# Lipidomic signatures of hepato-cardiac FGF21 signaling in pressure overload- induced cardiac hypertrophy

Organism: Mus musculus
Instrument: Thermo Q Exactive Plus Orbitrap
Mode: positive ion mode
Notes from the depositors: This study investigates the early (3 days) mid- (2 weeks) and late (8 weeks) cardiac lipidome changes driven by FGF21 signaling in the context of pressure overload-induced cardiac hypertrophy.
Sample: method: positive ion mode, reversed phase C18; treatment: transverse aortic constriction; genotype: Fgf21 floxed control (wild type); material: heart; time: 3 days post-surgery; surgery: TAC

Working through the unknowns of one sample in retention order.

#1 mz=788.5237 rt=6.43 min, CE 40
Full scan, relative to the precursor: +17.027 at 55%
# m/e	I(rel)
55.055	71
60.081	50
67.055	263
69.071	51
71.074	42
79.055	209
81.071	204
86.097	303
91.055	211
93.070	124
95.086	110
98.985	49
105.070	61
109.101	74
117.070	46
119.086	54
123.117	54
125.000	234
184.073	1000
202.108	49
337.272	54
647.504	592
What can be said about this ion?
Ion formula C45H75NO8P+; adduct and structure open. A better scan would help confirm this.

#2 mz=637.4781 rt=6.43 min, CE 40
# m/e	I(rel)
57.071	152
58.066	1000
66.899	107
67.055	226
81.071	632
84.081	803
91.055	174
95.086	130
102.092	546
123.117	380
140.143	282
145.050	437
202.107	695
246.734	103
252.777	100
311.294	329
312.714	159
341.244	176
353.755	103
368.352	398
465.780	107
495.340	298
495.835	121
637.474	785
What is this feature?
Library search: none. Formula candidates: C36H65N2O7+ 0.28. Low-mass fragments fit 140.143 C9H18N+, 123.117 C9H15+, 91.055 C7H7+, 84.081 C5H10N+, 81.071 C6H9+, 67.055 C5H7+, 58.066 C3H8N+, 57.071 C4H9+. Often a marker: 91.055 (benzyl or tropylium), 84.081 (lysine or pipecolate immonium); isomers are possible.

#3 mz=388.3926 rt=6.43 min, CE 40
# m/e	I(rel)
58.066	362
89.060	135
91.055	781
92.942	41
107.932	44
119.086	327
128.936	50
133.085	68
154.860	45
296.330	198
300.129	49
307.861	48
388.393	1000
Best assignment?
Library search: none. Formula candidates: C27H50N+ 0.71. Assuming C27H50N+: fragment formulas: 119.086 C9H11+, 91.055 C7H7+, 58.066 C3H8N+.

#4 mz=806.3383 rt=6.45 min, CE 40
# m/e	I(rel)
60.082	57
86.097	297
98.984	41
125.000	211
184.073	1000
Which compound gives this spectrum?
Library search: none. No confident formula. Low-mass fragments fit 86.097 C5H12N+, 60.082 C3H10N+.

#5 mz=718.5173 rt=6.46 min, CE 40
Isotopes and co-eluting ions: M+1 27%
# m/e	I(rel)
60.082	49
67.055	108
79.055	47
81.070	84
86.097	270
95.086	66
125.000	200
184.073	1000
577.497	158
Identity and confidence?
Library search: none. Formula candidates: C42H73NO6P+ 0.44. Low-mass fragments fit 95.086 C7H11+, 86.097 C5H12N+, 81.070 C6H9+, 67.055 C5H7+.

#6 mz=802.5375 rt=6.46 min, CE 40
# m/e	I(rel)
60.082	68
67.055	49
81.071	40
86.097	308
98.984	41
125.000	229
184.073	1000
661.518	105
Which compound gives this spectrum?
Tentative composition C46H77NO8P+. The spectrum may be mixed.

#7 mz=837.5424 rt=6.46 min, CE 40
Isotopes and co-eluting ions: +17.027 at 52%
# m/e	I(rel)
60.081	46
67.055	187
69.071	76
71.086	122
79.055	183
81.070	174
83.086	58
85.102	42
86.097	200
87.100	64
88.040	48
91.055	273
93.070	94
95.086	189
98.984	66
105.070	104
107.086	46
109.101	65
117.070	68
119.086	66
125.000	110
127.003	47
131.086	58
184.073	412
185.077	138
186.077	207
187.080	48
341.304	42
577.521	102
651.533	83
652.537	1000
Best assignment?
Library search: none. No confident formula. Low-mass fragments fit 105.070 C8H9+, 95.086 C7H11+, 91.055 C7H7+, 86.097 C5H12N+, 81.070 C6H9+, 79.055 C6H7+, 71.086 C5H11+, 67.055 C5H7+. Often a marker: 91.055 (benzyl or tropylium); isomers are possible.

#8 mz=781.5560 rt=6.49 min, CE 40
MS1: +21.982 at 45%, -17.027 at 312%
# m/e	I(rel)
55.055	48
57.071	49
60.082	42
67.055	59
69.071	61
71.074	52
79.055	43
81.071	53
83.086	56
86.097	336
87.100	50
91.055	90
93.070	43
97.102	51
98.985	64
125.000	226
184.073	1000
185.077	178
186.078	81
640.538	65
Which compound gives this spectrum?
Tentative composition C42H80NNaO8P+. The selected precursor is its M+1 isotope peak.
